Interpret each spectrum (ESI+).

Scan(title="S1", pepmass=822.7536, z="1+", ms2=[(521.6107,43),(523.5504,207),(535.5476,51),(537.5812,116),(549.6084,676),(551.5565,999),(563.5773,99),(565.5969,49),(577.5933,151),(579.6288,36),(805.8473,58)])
Best ion formula, uncertain: C51H100NO6+. This scan alone may not settle the call. Elutes at 27.9 min.

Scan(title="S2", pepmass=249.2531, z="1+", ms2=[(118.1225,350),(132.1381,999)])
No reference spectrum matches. No confident formula. Small ions: 132.1381 C7H18NO+, 118.1225 C6H16NO+. Elutes at 27.6 min.

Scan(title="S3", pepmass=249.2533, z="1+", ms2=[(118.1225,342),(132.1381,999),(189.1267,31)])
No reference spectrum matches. No confident formula. Small ions: 132.1381 C7H18NO+, 118.1225 C6H16NO+. Elutes at 27.4 min.

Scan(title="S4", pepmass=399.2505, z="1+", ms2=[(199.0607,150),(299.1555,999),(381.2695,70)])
Ion formula C18H40O7P+; adduct and structure open. This scan alone may not settle the call. Much of the strong signal is not assigned to this ion. Elutes at 28.4 min.

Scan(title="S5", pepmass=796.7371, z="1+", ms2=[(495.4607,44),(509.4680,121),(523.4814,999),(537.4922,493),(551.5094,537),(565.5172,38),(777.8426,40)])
Ion formula C49H98NO6+; adduct and structure open. Elutes at 27.7 min.

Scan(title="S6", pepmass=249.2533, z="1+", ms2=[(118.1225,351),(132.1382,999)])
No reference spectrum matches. No confident formula. Small ions: 132.1382 C7H18NO+, 118.1225 C6H16NO+. Elutes at 28.4 min.

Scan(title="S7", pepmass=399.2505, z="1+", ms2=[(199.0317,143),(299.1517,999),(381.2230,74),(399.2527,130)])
Ion formula C18H40O7P+; adduct and structure open. This scan alone may not settle the call. Much of the strong signal is not assigned to this ion. Elutes at 28.7 min.

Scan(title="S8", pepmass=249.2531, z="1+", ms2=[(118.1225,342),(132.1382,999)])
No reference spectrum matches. No confident formula. Small ions: 132.1382 C7H18NO+, 118.1225 C6H16NO+. Elutes at 28.6 min.

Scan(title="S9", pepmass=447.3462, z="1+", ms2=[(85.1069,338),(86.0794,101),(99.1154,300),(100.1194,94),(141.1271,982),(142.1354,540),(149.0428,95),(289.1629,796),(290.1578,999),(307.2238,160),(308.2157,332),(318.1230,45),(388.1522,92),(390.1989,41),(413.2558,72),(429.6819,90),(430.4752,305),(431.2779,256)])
Best ion formula, uncertain: C28H47O4+. Much of the strong signal is not assigned to this ion. Elutes at 28.6 min.

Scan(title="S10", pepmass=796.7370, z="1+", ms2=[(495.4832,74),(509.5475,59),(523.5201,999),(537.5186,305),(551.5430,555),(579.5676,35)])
Best ion formula, uncertain: C49H98NO6+. Elutes at 27.9 min.

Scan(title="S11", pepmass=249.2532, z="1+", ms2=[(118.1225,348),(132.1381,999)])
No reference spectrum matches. No confident formula. Small ions: 132.1381 C7H18NO+, 118.1225 C6H16NO+. Elutes at 28.1 min.

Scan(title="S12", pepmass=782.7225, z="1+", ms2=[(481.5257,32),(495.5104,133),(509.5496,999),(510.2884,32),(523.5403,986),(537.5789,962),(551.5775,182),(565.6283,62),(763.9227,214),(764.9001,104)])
Best ion formula, uncertain: C48H96NO6+. Elutes at 27.5 min.

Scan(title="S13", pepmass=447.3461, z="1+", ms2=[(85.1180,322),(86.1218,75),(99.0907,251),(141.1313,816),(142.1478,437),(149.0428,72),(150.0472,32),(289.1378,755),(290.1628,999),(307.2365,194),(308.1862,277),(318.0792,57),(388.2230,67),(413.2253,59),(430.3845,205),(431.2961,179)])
Best ion formula, uncertain: C28H47O4+. This scan alone may not settle the call. Much of the strong signal is not assigned to this ion. Elutes at 27.9 min.

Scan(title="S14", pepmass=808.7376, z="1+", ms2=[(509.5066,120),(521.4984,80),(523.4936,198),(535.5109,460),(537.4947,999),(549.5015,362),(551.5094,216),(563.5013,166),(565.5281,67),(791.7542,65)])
Best ion formula, uncertain: C50H98NO6+. Elutes at 27.6 min.

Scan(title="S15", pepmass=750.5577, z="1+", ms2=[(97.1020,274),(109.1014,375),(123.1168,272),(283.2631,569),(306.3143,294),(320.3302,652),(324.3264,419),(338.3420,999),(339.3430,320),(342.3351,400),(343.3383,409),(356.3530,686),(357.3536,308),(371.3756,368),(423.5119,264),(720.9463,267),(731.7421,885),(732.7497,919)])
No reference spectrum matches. No confident formula. Small ions: 123.1168 C9H15+, 109.1014 C8H13+. Elutes at 27.2 min.

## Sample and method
Instrument: LTQ Velos ETD
Study design: Plasma lipidomics (LC-MS/MS) and metabolomics of patients with undiagnosed diseases and their family members, compared with a reference population of healthy individuals. Runs include blanks and NIST plasma and pooled QC samples across batches.
This injection: run type: blank; method: LC-MS/MS lipidomics, positive mode
Project: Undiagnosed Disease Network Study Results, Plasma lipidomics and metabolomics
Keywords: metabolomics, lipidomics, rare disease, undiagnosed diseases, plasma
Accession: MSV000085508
